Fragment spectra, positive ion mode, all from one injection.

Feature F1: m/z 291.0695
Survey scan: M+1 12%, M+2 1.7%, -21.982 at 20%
Intense:
159.0286 [C5H4N4NaO+]
Moderate:
160.0308
Faint:
159.1885, 203.8379, 136.0496, 183.2140
Call: [M+Na]+ of C10H12N4O5, probably Inosine, O=c1nc[nH]c2c1ncn2C1OC(CO)C(O)C1O. Another ion of the same compound would help confirm this. It comes off at 1.6 min. Energy setting: 15.

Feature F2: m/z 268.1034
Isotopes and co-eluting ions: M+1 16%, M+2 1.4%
Intense:
136.0620 [C5H6N5+ protonated adenine]
Moderate:
119.0362 [C5H3N4+]
Faint:
137.0460 [C5H5N4O+]
Call: [M+H]+ of C10H13N5O4, probably Adenosine, Nc1ncnc2c1ncn2C1OC(CO)C(O)C1O. It comes off at 1.7 min. Energy setting: 15.
Structure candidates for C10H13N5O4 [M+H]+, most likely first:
84% Adenosine, Nc1ncnc2c1ncn2C1OC(CO)C(O)C1O
16% none of these

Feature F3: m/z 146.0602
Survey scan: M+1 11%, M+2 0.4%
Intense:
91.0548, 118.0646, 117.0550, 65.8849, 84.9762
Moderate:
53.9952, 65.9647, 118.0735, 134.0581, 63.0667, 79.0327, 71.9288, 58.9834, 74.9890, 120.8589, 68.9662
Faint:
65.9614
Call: The ion is C9H8NO+. This scan alone may not settle the call. Some main peaks are unassigned, so the spectrum may be mixed. It comes off at 1.7 min. Energy setting: 15.

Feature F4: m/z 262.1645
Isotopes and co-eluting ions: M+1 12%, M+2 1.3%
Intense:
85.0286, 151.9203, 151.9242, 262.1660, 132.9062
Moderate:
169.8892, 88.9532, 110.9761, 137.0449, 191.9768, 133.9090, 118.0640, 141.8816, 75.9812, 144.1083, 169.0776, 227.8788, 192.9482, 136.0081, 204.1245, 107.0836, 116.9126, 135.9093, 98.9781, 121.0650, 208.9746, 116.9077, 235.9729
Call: No confident match or formula. It comes off at 1.7 min. Energy setting: 15.

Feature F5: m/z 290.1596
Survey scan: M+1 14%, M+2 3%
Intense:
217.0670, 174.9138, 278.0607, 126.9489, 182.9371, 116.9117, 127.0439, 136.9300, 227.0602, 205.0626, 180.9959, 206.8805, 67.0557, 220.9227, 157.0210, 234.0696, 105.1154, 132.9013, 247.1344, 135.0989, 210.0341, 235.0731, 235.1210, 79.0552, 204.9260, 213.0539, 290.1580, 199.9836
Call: The ion is C13H24NO6+. This scan alone may not settle the call. Some main peaks are unassigned, so the spectrum may be mixed. It comes off at 2.0 min. Energy setting: 15.

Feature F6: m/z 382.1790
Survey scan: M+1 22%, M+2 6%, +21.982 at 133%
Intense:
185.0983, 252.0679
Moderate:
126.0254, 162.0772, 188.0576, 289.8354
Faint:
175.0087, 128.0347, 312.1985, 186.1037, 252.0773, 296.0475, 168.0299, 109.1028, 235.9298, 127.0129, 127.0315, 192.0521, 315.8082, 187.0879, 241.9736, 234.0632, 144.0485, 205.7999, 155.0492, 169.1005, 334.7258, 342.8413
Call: Not annotated. It comes off at 2.0 min. Energy setting: 15.

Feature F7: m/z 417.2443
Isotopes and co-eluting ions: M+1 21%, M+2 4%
Intense:
417.2444 [precursor]
Moderate:
86.0970 [C5H12N+], 156.1129 [C7H14N3O+], 175.1189 [C6H15N4O2+], 271.1761 [C12H23N4O3+]
Faint:
70.0652 [C4H8N+], 158.0929 [C6H12N3O2+], 130.0987 [C5H12N3O+], 116.0703 [C5H10NO2+], 399.2351 [C17H31N6O5+ (loss of H2O)], 115.0868 [C5H11N2O+], 399.2278, 288.2063, 112.0878 [C5H10N3+], 113.0715 [C5H9N2O+], 272.1782, 225.1260 [C14H15N3+•], 387.2320, 197.1306, 146.0193 [C3H4N3O4+], 278.8047, 197.8844, 321.9781, 381.2283, 173.1287 [C8H17N2O2+], 120.8701, 374.2528, 69.8821
Call: Likely formula C17H32N6O6 ([M+H]+, ion C17H33N6O6+). Class: Polypeptides. It comes off at 2.0 min. Energy setting: 15.

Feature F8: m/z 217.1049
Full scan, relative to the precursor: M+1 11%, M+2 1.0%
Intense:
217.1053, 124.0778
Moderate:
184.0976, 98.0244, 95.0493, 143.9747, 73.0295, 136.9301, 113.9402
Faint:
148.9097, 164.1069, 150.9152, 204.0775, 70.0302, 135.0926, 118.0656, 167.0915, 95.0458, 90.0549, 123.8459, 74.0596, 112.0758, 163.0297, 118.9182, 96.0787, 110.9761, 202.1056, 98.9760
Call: No confident match or formula. It comes off at 2.0 min. Energy setting: 15.

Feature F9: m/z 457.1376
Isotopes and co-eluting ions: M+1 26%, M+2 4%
Intense:
140.0174 [C6H6NOS+], 166.0324 [C8H8NOS+], 208.0421 [C8H8N4OS+•]
Moderate:
382.1058 [C16H20N3O6S+ (loss of C2H5NO2)], 328.0957 [C13H18N3O5S+], 182.0305 [C4H8NO7+], 136.9323, 182.0265 [C8H8NO2S+], 210.0375 [C13H8NS+], 141.0182, 129.0674
Faint:
110.0709 [C5H8N3+], 196.0685, 311.0750, 397.0407, 136.0620, 242.1010 [C15H16NS+], 370.9245, 379.0394, 84.0452 [C4H6NO+], 364.0918, 97.0098, 371.3845, 184.0707, 435.1288, 258.1151, 300.0446, 336.1034
Call: [M+H]+ of C18H24N4O8S; a weak lead is acetaminophen glutathione conjugate, CC(=O)Nc1ccc(O)c(SCC(NC(=O)CCC(N)C(=O)O)C(=O)NCC(=O)O)c1 or something close to it. It comes off at 2.0 min. Energy setting: 15.
Structure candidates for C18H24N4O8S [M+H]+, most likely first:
40% acetaminophen glutathione conjugate, CC(=O)Nc1ccc(O)c(SCC(NC(=O)CCC(N)C(=O)O)C(=O)NCC(=O)O)c1
3% CC(=O)Nc1ccc(O)cc1SCC(NC(=O)CCC(N)C(=O)O)C(=O)NCC(=O)O
57% none of these

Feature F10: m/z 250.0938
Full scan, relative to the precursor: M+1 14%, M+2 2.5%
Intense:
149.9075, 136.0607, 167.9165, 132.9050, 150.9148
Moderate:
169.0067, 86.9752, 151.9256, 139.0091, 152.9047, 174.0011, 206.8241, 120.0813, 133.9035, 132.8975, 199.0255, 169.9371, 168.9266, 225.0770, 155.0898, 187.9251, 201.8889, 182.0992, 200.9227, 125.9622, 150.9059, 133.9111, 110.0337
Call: Best ion formula, uncertain: C10H12N5O3+. This scan alone may not settle the call. Some main peaks are unassigned, so the spectrum may be mixed. It comes off at 2.0 min. Energy setting: 15.

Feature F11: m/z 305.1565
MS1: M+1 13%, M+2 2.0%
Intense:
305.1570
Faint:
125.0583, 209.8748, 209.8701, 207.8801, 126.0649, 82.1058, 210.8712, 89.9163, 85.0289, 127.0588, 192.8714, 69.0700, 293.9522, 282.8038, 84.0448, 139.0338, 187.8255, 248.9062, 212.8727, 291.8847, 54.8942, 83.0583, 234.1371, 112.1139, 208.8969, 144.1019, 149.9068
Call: No confident match or formula. It comes off at 2.1 min. Energy setting: 15.

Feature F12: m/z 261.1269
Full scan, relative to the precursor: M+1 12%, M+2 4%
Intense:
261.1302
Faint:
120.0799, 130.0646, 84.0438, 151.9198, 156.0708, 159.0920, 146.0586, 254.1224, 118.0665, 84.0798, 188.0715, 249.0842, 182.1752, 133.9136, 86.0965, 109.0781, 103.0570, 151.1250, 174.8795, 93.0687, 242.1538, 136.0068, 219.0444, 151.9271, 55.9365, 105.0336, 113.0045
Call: Not annotated. It comes off at 2.1 min. Energy setting: 15.

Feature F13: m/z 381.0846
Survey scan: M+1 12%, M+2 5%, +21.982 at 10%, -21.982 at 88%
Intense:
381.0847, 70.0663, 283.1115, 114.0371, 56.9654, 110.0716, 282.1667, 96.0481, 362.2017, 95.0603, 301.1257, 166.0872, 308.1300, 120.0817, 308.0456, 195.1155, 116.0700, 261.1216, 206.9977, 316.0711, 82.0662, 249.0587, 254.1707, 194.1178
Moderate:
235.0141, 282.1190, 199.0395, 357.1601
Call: Best ion formula, uncertain: C11H23N2NaO7PS+. This scan alone may not settle the call. It comes off at 2.1 min. Energy setting: 15.

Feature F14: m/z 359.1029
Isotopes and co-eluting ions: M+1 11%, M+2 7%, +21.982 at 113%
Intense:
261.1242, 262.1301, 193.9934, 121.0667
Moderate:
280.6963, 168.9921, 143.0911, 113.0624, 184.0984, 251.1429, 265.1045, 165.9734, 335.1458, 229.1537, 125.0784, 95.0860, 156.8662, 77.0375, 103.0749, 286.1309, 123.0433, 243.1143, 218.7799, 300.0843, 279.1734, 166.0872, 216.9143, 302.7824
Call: Likely formula C11H23N2O7PS ([M+H]+, ion C11H24N2O7PS+). It comes off at 2.1 min. Energy setting: 15.

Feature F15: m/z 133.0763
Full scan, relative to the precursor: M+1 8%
Intense:
133.0773 [precursor]
Moderate:
118.0535 [C7H6N2+•], 117.0573 [C8H7N+•], 106.0662 [C7H8N+ (loss of HCN)]
Faint:
77.0392 [C6H5+ (loss of C2H4N2)], 119.0359, 79.0532, 117.0668, 117.0425, 107.0692, 90.0473 [C7H6+•], 115.0555, 94.0446, 108.0462, 65.0389 [C5H5+ (loss of C3H4N2)], 118.0476, 131.0559, 110.0330, 124.0780, 105.0702, 92.0250, 131.0621, 107.1467, 115.9612, 119.0540, 116.8722, 91.0413
Call: Tentatively 5-Methylbenzimidazole, Cc1ccc2nc[nH]c2c1 (C8H8N2, [M+H]+). This scan alone may not settle the call. It comes off at 2.1 min. Energy setting: 15.
Structure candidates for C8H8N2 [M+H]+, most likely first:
66% 5-Methylbenzimidazole, Cc1ccc2nc[nH]c2c1
7% 4-methyl-1H-benzimidazole, Cc1cccc2[nH]cnc12
27% none of these

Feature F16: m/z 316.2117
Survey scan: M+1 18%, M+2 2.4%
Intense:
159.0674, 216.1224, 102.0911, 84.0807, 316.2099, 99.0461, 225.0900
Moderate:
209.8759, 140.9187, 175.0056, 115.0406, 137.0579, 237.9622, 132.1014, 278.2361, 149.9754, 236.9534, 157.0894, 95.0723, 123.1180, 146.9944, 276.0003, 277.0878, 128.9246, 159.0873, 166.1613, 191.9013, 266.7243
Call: Not annotated. It comes off at 2.2 min. Energy setting: 15.

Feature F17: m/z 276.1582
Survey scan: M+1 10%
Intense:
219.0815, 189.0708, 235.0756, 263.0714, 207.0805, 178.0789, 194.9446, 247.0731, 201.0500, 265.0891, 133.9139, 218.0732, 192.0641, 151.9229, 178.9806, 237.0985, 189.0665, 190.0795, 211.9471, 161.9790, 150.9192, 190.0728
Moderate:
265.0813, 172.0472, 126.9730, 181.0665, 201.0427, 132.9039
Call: No annotation. It comes off at 2.2 min. Energy setting: 15.

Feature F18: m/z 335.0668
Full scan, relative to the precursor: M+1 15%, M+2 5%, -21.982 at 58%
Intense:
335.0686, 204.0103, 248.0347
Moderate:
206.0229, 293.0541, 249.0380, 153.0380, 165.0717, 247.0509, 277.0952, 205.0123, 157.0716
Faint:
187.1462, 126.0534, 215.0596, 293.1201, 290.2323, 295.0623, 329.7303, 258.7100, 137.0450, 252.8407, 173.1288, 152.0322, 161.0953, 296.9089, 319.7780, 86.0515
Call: Unknown. It comes off at 2.2 min. Energy setting: 15.

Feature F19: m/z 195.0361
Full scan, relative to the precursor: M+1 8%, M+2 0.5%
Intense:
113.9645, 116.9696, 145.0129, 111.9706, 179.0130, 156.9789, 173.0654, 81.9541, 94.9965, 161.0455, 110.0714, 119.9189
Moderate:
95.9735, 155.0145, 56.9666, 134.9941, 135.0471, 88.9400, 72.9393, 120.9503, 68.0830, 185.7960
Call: Reads as inorganic or metal-containing ion. This scan alone may not settle the call. It comes off at 2.2 min. Energy setting: 15.

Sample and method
MS platform: Waters SYNAPT G2-S
